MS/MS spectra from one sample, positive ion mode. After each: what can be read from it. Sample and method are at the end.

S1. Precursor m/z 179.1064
81.0700 46 C6H9+ (C5H6O2 lost)
91.0541 26 C7H7+ (C4H8O2 lost)
95.0853 44 C7H11+ (C4H4O2 lost)
105.0698 32 C8H9+ (C3H6O2 lost)
119.0854 43 C9H11+ (C2H4O2 lost)
133.1010 41 C10H13+ (CH2O2 lost)
156.9695 78
161.0965 23 C11H13O+ (H2O lost)
161.1323 36
179.1067 100 precursor
Call: The ion is C11H15O2+. (p = 0.99). Retention 6.2 min.

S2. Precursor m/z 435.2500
57.0703 32 C4H9+
71.0858 38 C5H11+
81.0700 23 C6H9+
95.0855 47 C7H11+
98.9842 53 H4O4P+
109.1013 33 C8H13+
133.1012 22 C10H13+
137.0000 72 C3H6O4P+
155.0102 100 C3H8O5P+
299.2569 82 C18H35O3+
Call: A weak lead: LPG 15:0, C21H43O9P, [M+H-2H2O]+. (p = 0.61). Retention 6.1 min.

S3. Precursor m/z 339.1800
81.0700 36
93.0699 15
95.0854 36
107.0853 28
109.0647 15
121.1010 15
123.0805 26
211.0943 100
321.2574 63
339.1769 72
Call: Low-mass fragments fit 123.0805 C8H11O+, 121.1010 C9H13+, 109.0647 C7H9O+, 107.0853 C8H11+, 95.0854 C7H11+, 93.0699 C7H9+, 81.0700 C6H9+. Retention 5.3 min.

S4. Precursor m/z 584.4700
57.0703 32 C4H9+
71.0858 18 C5H11+
83.0859 12 C6H11+
85.1015 16 C6H13+
89.0598 100 C4H9O2+
95.0859 11 C7H11+
97.1014 12 C7H13+
125.0963 12 C8H13O+
133.0861 46 C6H13O3+
177.1120 14 C8H17O4+
Call: [M+NH4]+ of C30H62O9; a weak lead is CCCCCCCCCCCCCCOCCOCCOCCOCCOCCOCCOCCOCCO or something close to it. (p = 0.59). Retention 7.6 min.
Structure candidates for C30H62O9 [M+NH4]+, most likely first: CCCCCCCCCCCCCCOCCOCCOCCOCCOCCOCCOCCOCCO, p=59%; none of these, p=41%

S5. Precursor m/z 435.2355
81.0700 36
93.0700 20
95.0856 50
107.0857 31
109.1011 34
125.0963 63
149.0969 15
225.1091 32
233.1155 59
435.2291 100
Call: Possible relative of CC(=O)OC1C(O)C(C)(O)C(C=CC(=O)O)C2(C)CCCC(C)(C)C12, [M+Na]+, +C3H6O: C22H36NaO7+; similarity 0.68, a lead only. Low-mass fragments fit 125.0963 C8H13O+, 109.1011 C8H13+, 107.0857 C8H11+, 95.0856 C7H11+, 93.0700 C7H9+, 81.0700 C6H9+. Retention 5.2 min.

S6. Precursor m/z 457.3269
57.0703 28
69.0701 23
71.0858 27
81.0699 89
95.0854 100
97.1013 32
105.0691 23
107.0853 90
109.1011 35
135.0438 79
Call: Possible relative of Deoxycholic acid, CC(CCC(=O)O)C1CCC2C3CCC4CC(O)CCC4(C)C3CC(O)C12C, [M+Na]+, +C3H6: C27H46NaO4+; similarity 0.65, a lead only. Low-mass fragments fit 109.1011 C8H13+, 107.0853 C8H11+, 97.1013 C7H13+, 95.0854 C7H11+, 81.0699 C6H9+, 71.0858 C5H11+, 69.0701 C5H9+, 57.0703 C4H9+. Retention 7.5 min.

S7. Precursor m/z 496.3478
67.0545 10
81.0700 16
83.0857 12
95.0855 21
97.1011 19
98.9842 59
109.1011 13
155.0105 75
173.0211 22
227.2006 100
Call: Low-mass fragments fit 109.1011 C8H13+, 97.1011 C7H13+, 95.0855 C7H11+, 83.0857 C6H11+, 81.0700 C6H9+, 67.0545 C5H7+. Retention 6.8 min.

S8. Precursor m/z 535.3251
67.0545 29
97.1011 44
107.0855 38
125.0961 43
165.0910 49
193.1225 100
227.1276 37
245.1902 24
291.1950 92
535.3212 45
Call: Candidate ion formulas, none certain: C30H47O8+ (100% of fragment height). Assuming C30H47O8+: main product ions: 291.1950 C18H27O3+, 245.1902 C17H25O+, 227.1276 C12H19O4+, 193.1225 C12H17O2+, 165.0910 C10H13O2+, 125.0961 C8H13O+, 107.0855 C8H11+, 97.1011 C7H13+, 67.0545 C5H7+. Retention 6.8 min.

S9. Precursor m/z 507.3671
67.0546 31 C5H7+
81.0701 47 C6H9+
83.0855 29 C6H11+
95.0855 52 C7H11+
97.1010 46 C7H13+
109.1012 33 C8H13+
125.0960 54 C8H13O+
176.9924 46
195.0024 100
313.2726 47 C19H37O3+
Call: The ion is C30H51O6+. A better scan would help confirm this. (p = 0.93). Retention 6.4 min.

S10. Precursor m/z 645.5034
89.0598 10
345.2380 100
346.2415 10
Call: Candidate ion formulas, none certain: C35H69N2O8+ (82% of fragment height). Low-mass fragments fit 89.0598 C4H9O2+. Retention 7.0 min.

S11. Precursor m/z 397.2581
67.0545 64 C5H7+
81.0700 43 C6H9+
83.0856 42 C6H11+
85.0285 47 C4H5O2+
93.0699 51 C7H9+
97.1011 100 C7H13+
107.0855 67 C8H11+
109.1011 42 C8H13+
125.0960 94 C8H13O+
189.1119 84 C9H17O4+
Call: Best ion formula, uncertain: C22H37O6+. (p = 0.64). Retention 6.2 min.

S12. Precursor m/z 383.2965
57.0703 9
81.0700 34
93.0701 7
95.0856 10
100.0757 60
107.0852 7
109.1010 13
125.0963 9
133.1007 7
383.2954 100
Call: Low-mass fragments fit 133.1007 C10H13+, 125.0963 C8H13O+, 109.1010 C8H13+, 107.0852 C8H11+, 100.0757 C5H10NO+, 95.0856 C7H11+, 93.0701 C7H9+, 81.0700 C6H9+, 57.0703 C4H9+. Retention 7.6 min.

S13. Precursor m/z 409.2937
69.0701 35 C5H9+
81.0697 29 C6H9+
93.0695 26 C7H9+
95.0852 28 C7H11+
109.1007 29 C8H13+
119.0850 27 C9H11+
133.1005 26 C10H13+
209.0785 84
238.2530 100
256.2625 42
Call: Best ion formula, uncertain: C24H41O5+. (p = 0.55). Retention 5.7 min.

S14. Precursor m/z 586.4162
55.0547 5 C4H7+
81.0700 9 C6H9+
83.0857 9 C6H11+
89.0597 12 C4H9O2+
97.1012 11 C7H13+
107.0854 10 C8H11+
125.0959 20 C8H13O+
189.1124 13 C9H17O4+
199.1691 100 C12H23O2+
227.1279 10 C12H19O4+
Call: [M+NH4]+ of C28H56O11, probably CCCCCCCCCC(=O)OCCOCCOCCOCCOCCOCCOCCOCCOCCO. (p = 0.70). Retention 6.0 min.
Structure candidates for C28H56O11 [M+NH4]+, most likely first: CCCCCCCCCC(=O)OCCOCCOCCOCCOCCOCCOCCOCCOCCO, p=70%; none of these, p=30%

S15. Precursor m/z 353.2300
67.0546 13 C5H7+
81.0700 31 C6H9+
93.0699 31 C7H9+
95.0856 24 C7H11+
97.0650 12 C6H9O+
107.0856 23 C8H11+
109.1012 15 C8H13+
133.1016 12 C10H13+
151.0391 29 C8H7O3+
353.2301 100 precursor
Call: Best ion formula, uncertain: C20H33O5+. The call may need more than this one scan. (p = 0.53). Retention 5.6 min.

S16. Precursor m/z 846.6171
89.0597 26 C4H9O2+
133.0851 11 C6H13O3+
283.2624 100 C18H35O2+
284.2663 7
Call: [M+NH4]+ of C42H84O15; probably CCCCCCCCCCCCCCCC(=O)OCCOCCOCCOCCOCCOCCOCCOCCOCCOCCOCCOCCOCCO or a near isomer. Likely class: Fatty Acyls. (p = 0.73). Retention 8.0 min.
Structure candidates for C42H84O15 [M+NH4]+, most likely first: CCCCCCCCCCCCCCCC(=O)OCCOCCOCCOCCOCCOCCOCCOCCOCCOCCOCCOCCOCCO, p=73%; none of these, p=27%

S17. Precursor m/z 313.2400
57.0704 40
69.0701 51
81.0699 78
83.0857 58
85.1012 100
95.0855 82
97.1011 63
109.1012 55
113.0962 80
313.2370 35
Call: Low-mass fragments fit 113.0962 C7H13O+, 109.1012 C8H13+, 97.1011 C7H13+, 95.0855 C7H11+, 85.1012 C6H13+, 83.0857 C6H11+, 81.0699 C6H9+, 69.0701 C5H9+, 57.0704 C4H9+. Retention 5.6 min.

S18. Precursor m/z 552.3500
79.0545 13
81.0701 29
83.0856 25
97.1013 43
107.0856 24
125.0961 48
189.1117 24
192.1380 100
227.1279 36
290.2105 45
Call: Candidate ion formulas, none certain: C28H51NNaO8+ (97% of fragment height). Low-mass fragments fit 125.0961 C8H13O+, 107.0856 C8H11+, 97.1013 C7H13+, 83.0856 C6H11+, 81.0701 C6H9+, 79.0545 C6H7+. Retention 6.7 min.

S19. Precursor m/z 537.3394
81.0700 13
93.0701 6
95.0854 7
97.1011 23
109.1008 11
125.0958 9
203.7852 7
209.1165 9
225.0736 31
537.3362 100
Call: Candidate ion formulas, none certain: C28H50NaO8+ (82% of fragment height). Low-mass fragments fit 125.0958 C8H13O+, 109.1008 C8H13+, 97.1011 C7H13+, 95.0854 C7H11+, 93.0701 C7H9+, 81.0700 C6H9+. Retention 7.9 min.

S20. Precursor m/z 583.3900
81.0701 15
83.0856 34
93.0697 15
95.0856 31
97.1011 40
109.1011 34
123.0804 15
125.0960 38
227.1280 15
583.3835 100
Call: Low-mass fragments fit 125.0960 C8H13O+, 123.0804 C8H11O+, 109.1011 C8H13+, 97.1011 C7H13+, 95.0856 C7H11+, 93.0697 C7H9+, 83.0856 C6H11+, 81.0701 C6H9+. Retention 6.4 min.

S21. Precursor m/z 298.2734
57.0704 18 C4H9+
67.0547 5 C5H7+
71.0494 9 C4H7O+
71.0858 14 C5H11+
81.0701 11 C6H9+
88.0757 100 C4H10NO+
95.0857 18 C7H11+
109.1012 9 C8H13+
123.1167 4 C9H15+
298.2737 14 precursor
Call: C18H36NO2+; most likely C18H35NO2 as [M+H]+. No structure assigned. (p = 0.82). Retention 7.5 min.
Structure candidates for C18H35NO2 [M+H]+, most likely first: 1-morpholin-4-yltetradecan-1-one, CCCCCCCCCCCCCC(=O)N1CCOCC1, p=36%; none of these, p=64%

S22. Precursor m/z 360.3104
60.0448 59 C2H6NO+
60.0813 12 C3H10N+
81.0700 12 C6H9+
83.0857 9 C6H11+
85.0285 100 C4H5O2+
95.0856 11 C7H11+
107.0855 14 C8H11+
111.0807 8 C7H11O+
121.1011 9 C9H13+
125.0961 12 C8H13O+
Call: Best ion formula, uncertain: C20H42NO4+. (p = 0.58). Retention 4.6 min.

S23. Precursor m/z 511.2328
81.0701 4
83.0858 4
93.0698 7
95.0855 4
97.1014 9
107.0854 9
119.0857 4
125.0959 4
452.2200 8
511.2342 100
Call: Candidate ion formulas, none certain: C29H35O8+ (87% of fragment height); C30H31N4O4+ (92% of fragment height). Assuming C29H35O8+: peaks explained: 125.0959 C8H13O+, 119.0857 C9H11+, 107.0854 C8H11+, 97.1014 C7H13+, 95.0855 C7H11+, 93.0698 C7H9+, 83.0858 C6H11+, 81.0701 C6H9+. Retention 6.4 min.

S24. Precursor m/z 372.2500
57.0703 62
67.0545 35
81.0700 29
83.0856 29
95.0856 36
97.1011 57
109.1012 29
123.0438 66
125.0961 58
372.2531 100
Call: Low-mass fragments fit 125.0961 C8H13O+, 123.0438 C7H7O2+, 109.1012 C8H13+, 97.1011 C7H13+, 95.0856 C7H11+, 83.0856 C6H11+, 81.0700 C6H9+, 67.0545 C5H7+, 57.0703 C4H9+. Retention 6.1 min.

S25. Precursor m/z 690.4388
83.0856 17 C6H11+
97.1012 57 C7H13+
99.0804 25 C6H11O+
107.0855 18 C8H11+
125.0960 81 C8H13O+
189.1119 50 C9H17O4+
227.1278 100 C12H19O4+
397.2217 30 C21H33O7+
415.2321 17 C21H35O8+
485.3073 21
Call: Best ion formula, uncertain: C35H64NO12+. (p = 0.68). Retention 7.2 min.

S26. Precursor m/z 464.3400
57.0703 26 C4H9+
71.0859 26 C5H11+
81.0700 15 C6H9+
85.1013 8 C6H13+
89.0597 54
93.0699 13 C7H9+
95.0857 8 C7H11+
133.0862 15
446.3279 43
464.3411 100 precursor
Call: Best ion formula, uncertain: C24H50NO5S+. (p = 0.78). Retention 7.2 min.

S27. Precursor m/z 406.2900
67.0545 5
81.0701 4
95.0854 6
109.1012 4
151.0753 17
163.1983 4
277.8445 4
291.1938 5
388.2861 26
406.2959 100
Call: Low-mass fragments fit 109.1012 C8H13+, 95.0854 C7H11+, 81.0701 C6H9+, 67.0545 C5H7+. Retention 7.4 min.

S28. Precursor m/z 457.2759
69.0700 27 C5H9+
81.0700 29 C6H9+
83.0857 29 C6H11+
95.0856 34 C7H11+
107.0855 14 C8H11+
109.1013 26 C8H13+
121.1009 11 C9H13+
125.0959 13 C8H13O+
275.1098 29 C10H20NaO7+
457.2775 100 precursor
Call: [M+Na]+ of C22H42O8; a weak lead is CCCCCCCCCCCC(=O)OCCOCCOCCOCCOCC(=O)O or something close to it. A better scan would help confirm this. (p = 0.62). Retention 6.8 min.
Structure candidates for C22H42O8 [M+Na]+, most likely first: CCCCCCCCCCCC(=O)OCCOCCOCCOCCOCC(=O)O, p=62%; none of these, p=38%

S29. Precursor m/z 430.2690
55.0548 7 C4H7+
81.0700 7 C6H9+
107.0856 15 C8H11+
123.0808 7 C8H11O+
125.0959 17 C8H13O+
151.0750 7 C9H11O2+
168.1018 15 C9H14NO2+
180.1019 100 C10H14NO2+
189.1122 7 C9H17O4+
305.1848 19 C17H25N2O3+
Call: The ion is C24H36N3O4+. A better scan would help confirm this. (p = 0.93). Retention 4.6 min.

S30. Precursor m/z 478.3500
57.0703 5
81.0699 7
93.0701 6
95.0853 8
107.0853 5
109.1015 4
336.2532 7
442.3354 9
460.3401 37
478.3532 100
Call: Candidate ion formulas, none certain: C26H49NNaO5+ (80% of fragment height). Neutral losses: H2O to 460.3401. Low-mass fragments fit 109.1015 C8H13+, 107.0853 C8H11+, 95.0853 C7H11+, 93.0701 C7H9+, 81.0699 C6H9+, 57.0703 C4H9+. Retention 7.5 min.

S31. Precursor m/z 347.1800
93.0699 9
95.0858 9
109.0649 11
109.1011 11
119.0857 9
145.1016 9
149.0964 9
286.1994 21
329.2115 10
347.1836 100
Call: Low-mass fragments fit 149.0964 C10H13O+, 145.1016 C11H13+, 119.0857 C9H11+, 109.1011 C8H13+, 109.0649 C7H9O+, 95.0858 C7H11+, 93.0699 C7H9+. Retention 5.0 min.

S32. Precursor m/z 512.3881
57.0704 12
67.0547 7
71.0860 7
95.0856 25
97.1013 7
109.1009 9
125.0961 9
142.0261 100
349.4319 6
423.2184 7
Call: Low-mass fragments fit 125.0961 C8H13O+, 109.1009 C8H13+, 97.1013 C7H13+, 95.0856 C7H11+, 71.0860 C5H11+, 67.0547 C5H7+, 57.0704 C4H9+. Retention 7.6 min.

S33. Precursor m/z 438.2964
67.0546 12 C5H7+
81.0700 15 C6H9+
83.0856 15 C6H11+
84.0807 13 C5H10N+
95.0854 13 C7H11+
107.0856 12 C8H11+
266.2842 100 C18H36N+
284.2940 49 C18H38NO+
420.2853 19
438.2987 21 precursor
Call: Likely the lipid LPE O-16:1 (C21H44NO6P, [M+H]+). (p = 0.89). Retention 6.3 min.

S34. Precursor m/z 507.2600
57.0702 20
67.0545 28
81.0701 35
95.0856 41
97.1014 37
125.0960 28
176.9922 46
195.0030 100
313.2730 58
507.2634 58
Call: Low-mass fragments fit 125.0960 C8H13O+, 97.1014 C7H13+, 95.0856 C7H11+, 81.0701 C6H9+, 67.0545 C5H7+, 57.0702 C4H9+. Retention 6.4 min.

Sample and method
Source: Homo sapiens
Instrument: Q Exactive
Study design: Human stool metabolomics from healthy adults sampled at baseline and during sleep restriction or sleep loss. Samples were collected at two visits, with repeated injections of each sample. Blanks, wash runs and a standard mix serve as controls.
Time: visit 1
Extract: ethanol-water (9:1)
Material: stool
Method: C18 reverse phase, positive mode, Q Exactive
Treatment: baseline (normal sleep)
Study: ONR Primary - Stool
